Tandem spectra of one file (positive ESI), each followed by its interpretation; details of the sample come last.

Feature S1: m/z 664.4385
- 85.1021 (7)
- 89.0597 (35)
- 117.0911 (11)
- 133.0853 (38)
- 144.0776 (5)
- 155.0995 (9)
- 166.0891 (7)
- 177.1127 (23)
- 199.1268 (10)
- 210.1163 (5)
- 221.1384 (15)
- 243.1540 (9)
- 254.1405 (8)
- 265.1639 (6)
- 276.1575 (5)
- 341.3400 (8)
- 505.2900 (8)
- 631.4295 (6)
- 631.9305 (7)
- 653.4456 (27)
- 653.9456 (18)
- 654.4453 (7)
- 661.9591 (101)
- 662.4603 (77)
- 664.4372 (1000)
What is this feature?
Fragments with one fitting formula: 133.0853 C6H13O3+, 117.0911 C6H13O2+, 89.0597 C4H9O2+. Possible markers: 133.0853 (polyethylene glycol unit), 89.0597 (polyethylene glycol unit). Eluted at 479 s.

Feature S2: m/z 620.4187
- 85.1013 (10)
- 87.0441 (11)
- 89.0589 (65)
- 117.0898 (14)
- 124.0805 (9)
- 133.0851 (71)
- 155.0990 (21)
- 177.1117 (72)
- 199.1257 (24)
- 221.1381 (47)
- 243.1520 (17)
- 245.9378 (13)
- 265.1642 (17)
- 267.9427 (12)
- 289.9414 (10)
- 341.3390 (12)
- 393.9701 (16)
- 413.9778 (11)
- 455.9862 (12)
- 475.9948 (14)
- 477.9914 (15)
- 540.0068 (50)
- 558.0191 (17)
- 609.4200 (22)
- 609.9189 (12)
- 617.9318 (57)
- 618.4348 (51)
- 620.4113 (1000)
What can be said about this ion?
Fragments with one fitting formula: 89.0589 C4H9O2+, 87.0441 C4H7O2+, 85.1013 C6H13+. Possible markers: 89.0589 (polyethylene glycol unit). Eluted at 479 s.

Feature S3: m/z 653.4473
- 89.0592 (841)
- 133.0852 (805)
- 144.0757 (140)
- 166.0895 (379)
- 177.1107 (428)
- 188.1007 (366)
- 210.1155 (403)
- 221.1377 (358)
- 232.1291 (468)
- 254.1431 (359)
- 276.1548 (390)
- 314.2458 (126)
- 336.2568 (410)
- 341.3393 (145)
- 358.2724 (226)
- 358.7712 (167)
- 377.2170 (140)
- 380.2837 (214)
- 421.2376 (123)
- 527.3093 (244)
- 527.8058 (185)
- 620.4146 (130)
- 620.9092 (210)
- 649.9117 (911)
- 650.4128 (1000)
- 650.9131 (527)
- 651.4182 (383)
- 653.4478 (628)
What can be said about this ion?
Fragments with one fitting formula: 144.0757 C5H10N3O2+, 89.0592 C4H9O2+. Possible markers: 89.0592 (polyethylene glycol unit). Eluted at 479 s.
